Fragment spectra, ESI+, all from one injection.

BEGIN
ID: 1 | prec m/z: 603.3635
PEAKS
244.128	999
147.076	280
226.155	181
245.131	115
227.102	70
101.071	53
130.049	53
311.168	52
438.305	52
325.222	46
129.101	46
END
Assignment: Small ions: 147.076 C5H11N2O3+, 130.049 C5H8NO3+, 101.071 C4H9N2O+. Formula: undetermined. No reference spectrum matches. tR 228 s.

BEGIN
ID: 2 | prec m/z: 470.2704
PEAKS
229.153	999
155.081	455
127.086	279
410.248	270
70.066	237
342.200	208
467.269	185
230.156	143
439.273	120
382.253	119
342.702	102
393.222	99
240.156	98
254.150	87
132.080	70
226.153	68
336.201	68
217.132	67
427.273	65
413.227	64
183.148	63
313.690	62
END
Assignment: Losses from the precursor: C2H4O2 to 410.248. Small ions: 132.080 C9H10N+, 70.066 C4H8N+. Commonly read as 70.066 (proline immonium), though other structures fit. Formula: undetermined. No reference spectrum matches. tR 245 s.

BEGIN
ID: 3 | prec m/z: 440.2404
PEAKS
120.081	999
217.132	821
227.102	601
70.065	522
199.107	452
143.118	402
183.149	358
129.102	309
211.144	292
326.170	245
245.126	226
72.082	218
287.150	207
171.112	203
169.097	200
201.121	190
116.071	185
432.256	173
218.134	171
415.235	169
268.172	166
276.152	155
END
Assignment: Small ions: 143.118 C7H15N2O+, 120.081 C8H10N+, 116.071 C5H10NO2+, 72.082 C4H10N+, 70.065 C4H8N+. Commonly read as 120.081 (phenylalanine immonium), 70.065 (proline immonium), though other structures fit. Formula: undetermined. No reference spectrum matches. tR 236 s.

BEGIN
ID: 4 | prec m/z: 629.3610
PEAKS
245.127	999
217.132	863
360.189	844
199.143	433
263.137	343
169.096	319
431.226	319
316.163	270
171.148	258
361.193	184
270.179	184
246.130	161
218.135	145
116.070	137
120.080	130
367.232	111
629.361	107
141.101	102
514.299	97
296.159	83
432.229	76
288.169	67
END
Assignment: Small ions: 120.080 C8H10N+, 116.070 C5H10NO2+. Formula: undetermined. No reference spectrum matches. tR 243 s.

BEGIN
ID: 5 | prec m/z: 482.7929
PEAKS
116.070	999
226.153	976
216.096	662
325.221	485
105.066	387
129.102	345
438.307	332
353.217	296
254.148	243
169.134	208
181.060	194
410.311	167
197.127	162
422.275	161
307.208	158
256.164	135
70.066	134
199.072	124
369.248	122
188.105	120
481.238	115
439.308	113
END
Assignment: Small ions: 116.070 C5H10NO2+, 105.066 C3H9N2O2+, 70.066 C4H8N+. Formula: undetermined. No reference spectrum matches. tR 227 s.

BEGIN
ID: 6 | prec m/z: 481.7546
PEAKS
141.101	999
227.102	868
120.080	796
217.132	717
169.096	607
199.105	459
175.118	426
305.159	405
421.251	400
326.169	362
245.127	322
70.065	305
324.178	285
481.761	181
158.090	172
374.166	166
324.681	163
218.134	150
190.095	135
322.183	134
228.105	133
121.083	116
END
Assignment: Small ions: 120.080 C8H10N+, 70.065 C4H8N+. Commonly read as 120.080 (phenylalanine immonium), 70.065 (proline immonium), though other structures fit. Formula: undetermined. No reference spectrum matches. tR 245 s.

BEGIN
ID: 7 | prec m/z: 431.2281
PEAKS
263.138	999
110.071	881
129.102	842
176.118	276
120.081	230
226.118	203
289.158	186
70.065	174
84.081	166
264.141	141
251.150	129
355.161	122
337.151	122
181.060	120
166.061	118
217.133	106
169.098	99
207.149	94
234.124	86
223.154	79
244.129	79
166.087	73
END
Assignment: Best ion formula, uncertain: C22H31N4O5+. Estimated probability 0.53. tR 214 s.
Annotated peaks: 337.151 C15H21N4O5+ loss of C7H10; 263.138 C14H19N2O3+; 251.150 C12H19N4O2+; 244.129 C10H18N3O4+; 234.124 C12H16N3O2+; 226.118 C10H16N3O3+; 223.154 C10H23O5+; 217.133 C13H17N2O+; 207.149 C12H19N2O+; 181.060 C8H9N2O3+; 176.118 C10H14N3+; 169.098 C8H13N2O2+; 166.087 C9H12NO2+; 166.061 C7H8N3O2+; 129.102 C6H13N2O+; 120.081 C8H10N+; 110.071 C5H8N3+; 84.081 C5H10N+; 70.065 C4H8N+

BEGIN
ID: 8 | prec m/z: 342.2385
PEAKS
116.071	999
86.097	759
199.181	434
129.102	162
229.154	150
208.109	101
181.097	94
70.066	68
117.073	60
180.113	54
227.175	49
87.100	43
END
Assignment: [M+H]+ of C17H31N3O4; a weak lead is Ile-Ile-Pro, CCC(C)C(N)C(=O)NC(C(=O)N1CCCC1C(=O)O)C(C)CC or something close to it. Likely class: Carboxylic acids and derivatives. Estimated probability 0.52. tR 197 s.
Annotated peaks: 229.154 C11H21N2O3+; 227.175 C12H23N2O2+; 208.109 C12H16O3+•; 199.181 C11H23N2O+; 181.097 C9H13N2O2+; 180.113 C9H14N3O+; 129.102 C6H13N2O+; 116.071 C5H10NO2+; 86.097 C5H12N+; 70.066 C4H8N+
Structure candidates for C17H31N3O4 [M+H]+, most likely first: Ile-Ile-Pro, CCC(C)C(N)C(=O)NC(C(=O)N1CCCC1C(=O)O)C(C)CC 24%; Ile-Leu-Pro, CCC(C)C(N)C(=O)NC(CC(C)C)C(=O)N1CCCC1C(=O)O 8%; Leu-Ile-Pro, CCC(C)C(NC(=O)C(N)CC(C)C)C(=O)N1CCCC1C(=O)O 5%; Leu-Leu-Pro, CC(C)CC(N)C(=O)NC(CC(C)C)C(=O)N1CCCC1C(=O)O 5%; other 58%

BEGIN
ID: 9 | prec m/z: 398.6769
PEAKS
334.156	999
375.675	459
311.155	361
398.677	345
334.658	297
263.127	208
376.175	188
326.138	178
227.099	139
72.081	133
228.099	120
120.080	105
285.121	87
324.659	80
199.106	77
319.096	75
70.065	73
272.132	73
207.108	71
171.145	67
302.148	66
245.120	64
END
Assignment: Small ions: 72.081 C4H10N+, 70.065 C4H8N+. Formula: undetermined. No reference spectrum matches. tR 235 s.

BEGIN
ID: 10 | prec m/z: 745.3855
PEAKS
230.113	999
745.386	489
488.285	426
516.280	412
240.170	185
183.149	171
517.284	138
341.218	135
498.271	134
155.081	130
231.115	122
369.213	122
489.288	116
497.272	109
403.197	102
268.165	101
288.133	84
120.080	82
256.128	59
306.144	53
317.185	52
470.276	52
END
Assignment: Small ions: 120.080 C8H10N+. Formula candidates: C34H57N4O14+ (96% of fragment height). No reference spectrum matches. tR 218 s.

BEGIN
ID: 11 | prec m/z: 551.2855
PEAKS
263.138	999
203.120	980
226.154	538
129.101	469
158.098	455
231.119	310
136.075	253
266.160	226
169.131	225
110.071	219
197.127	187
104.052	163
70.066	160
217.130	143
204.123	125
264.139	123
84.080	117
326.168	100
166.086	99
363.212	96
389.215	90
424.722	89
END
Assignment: Small ions: 110.071 C5H8N3+, 84.080 C5H10N+, 70.066 C4H8N+. Commonly read as 110.071 (histidine immonium), 70.066 (proline immonium), though other structures fit. Formula: undetermined. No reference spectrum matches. tR 241 s.

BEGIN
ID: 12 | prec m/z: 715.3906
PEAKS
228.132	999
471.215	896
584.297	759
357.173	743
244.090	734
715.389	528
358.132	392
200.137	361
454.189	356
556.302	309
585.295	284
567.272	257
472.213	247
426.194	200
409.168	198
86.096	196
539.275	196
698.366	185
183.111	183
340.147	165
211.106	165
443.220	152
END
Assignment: Losses from the precursor: NH3 to 698.366. Small ions: 86.096 C5H12N+. Commonly read as 86.096 (leucine or isoleucine immonium), though other structures fit. Formula: undetermined. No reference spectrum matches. tR 234 s.

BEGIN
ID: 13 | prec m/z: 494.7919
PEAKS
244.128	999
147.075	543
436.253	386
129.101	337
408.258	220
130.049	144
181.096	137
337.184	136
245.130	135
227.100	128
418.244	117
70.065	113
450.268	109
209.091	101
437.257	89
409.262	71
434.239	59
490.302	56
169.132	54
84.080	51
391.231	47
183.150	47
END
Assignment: Small ions: 130.049 C5H8NO3+, 84.080 C5H10N+, 70.065 C4H8N+. Formula: undetermined. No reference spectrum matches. tR 237 s.

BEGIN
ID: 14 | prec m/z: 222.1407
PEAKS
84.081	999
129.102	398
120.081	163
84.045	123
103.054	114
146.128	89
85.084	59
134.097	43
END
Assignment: Formula: undetermined. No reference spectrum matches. tR 76 s.

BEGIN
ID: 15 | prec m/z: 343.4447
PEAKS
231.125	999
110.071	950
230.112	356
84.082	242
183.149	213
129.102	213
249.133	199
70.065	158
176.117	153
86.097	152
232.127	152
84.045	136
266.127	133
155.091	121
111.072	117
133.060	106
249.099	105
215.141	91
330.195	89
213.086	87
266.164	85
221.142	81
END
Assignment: Small ions: 86.097 C5H12N+, 84.045 C4H6NO+, 70.065 C4H8N+. Commonly read as 86.097 (leucine or isoleucine immonium), 70.065 (proline immonium), though other structures fit. Formula: undetermined. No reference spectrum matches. tR 36 s.

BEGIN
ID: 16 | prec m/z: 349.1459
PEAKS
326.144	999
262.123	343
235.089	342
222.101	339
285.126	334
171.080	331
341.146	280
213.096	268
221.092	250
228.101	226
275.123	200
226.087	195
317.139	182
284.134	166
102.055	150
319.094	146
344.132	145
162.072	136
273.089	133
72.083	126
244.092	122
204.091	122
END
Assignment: Small ions: 102.055 C4H8NO2+. Formula: undetermined. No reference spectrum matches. tR 222 s.

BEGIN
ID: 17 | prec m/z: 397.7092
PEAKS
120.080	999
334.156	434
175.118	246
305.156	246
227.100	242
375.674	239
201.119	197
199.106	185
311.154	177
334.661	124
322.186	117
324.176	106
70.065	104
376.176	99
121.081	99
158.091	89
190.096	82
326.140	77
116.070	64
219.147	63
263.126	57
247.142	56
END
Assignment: Small ions: 116.070 C5H10NO2+, 70.065 C4H8N+. Formula: undetermined. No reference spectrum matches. tR 233 s.

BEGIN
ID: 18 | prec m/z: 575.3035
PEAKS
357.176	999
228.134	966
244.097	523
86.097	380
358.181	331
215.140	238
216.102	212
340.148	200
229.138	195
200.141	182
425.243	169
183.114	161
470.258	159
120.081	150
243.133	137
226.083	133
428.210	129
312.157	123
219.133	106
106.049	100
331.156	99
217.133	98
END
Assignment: Small ions: 120.081 C8H10N+, 86.097 C5H12N+. Commonly read as 120.081 (phenylalanine immonium), 86.097 (leucine or isoleucine immonium), though other structures fit. Formula: undetermined. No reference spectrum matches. tR 140 s.

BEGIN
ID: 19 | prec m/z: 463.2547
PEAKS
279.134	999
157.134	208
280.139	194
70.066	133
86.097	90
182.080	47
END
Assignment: Best ion formula, uncertain: C23H35N4O6+. The call may need more than this one scan. Estimated probability 0.64. tR 205 s.
Annotated peaks: 279.134 C14H19N2O4+; 157.134 C8H17N2O+; 86.097 C5H12N+; 70.066 C4H8N+
Structure candidates for C23H34N4O6 [M+H]+, most likely first: CCC(C)C(NC(=O)C1CCCN1C(=O)C(N)Cc1ccccc1)C(=O)NC(CO)C(=O)O 24%; other 76%

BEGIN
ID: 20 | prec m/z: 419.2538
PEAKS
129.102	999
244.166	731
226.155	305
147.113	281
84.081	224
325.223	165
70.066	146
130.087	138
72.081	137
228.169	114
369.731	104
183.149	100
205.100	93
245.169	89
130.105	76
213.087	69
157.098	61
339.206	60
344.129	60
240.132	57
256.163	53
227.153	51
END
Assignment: Small ions: 147.113 C6H15N2O2+, 130.087 C6H12NO2+, 84.081 C5H10N+, 72.081 C4H10N+, 70.066 C4H8N+. Commonly read as 84.081 (lysine or pipecolate immonium), though other structures fit. Formula: undetermined. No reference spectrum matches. tR 186 s.

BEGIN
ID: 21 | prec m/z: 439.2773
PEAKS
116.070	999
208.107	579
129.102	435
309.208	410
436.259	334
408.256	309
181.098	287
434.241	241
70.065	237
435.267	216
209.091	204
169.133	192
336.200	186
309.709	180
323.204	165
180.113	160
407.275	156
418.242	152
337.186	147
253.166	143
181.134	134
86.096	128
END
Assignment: Small ions: 116.070 C5H10NO2+, 86.096 C5H12N+, 70.065 C4H8N+. Commonly read as 70.065 (proline immonium), though other structures fit. Formula: undetermined. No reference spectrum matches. tR 226 s.

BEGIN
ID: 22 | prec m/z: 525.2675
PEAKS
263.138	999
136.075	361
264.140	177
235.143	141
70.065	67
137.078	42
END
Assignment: Best ion formula, uncertain: C28H37N4O6+. A better scan would help confirm this. Estimated probability 0.55. tR 239 s.
Annotated peaks: 263.138 C14H19N2O3+; 235.143 C13H19N2O2+; 136.075 C8H10NO+; 70.065 C4H8N+

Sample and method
Source given for the study: food fermentation metagenome
Acquired on: maXis
Preparation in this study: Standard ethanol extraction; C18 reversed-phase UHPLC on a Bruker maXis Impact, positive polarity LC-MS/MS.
Sample: material: tomme brulee cheese; method: C18 RP-UHPLC, positive, maXis Impact; extract: ethanol; food category: Cheese_sheep_semi_hard_or_soft
Data set: GFOP - Food - Plate7 cheese
